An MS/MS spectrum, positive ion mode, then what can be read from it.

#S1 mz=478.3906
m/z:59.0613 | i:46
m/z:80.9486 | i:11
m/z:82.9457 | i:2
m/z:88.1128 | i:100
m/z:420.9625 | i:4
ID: Fragments with one fitting formula: 88.1128 C5H14N+, 59.0613 C2H7N2+. Observed at 0.7 min.

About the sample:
Organism or sample type: Homo sapiens
Preparation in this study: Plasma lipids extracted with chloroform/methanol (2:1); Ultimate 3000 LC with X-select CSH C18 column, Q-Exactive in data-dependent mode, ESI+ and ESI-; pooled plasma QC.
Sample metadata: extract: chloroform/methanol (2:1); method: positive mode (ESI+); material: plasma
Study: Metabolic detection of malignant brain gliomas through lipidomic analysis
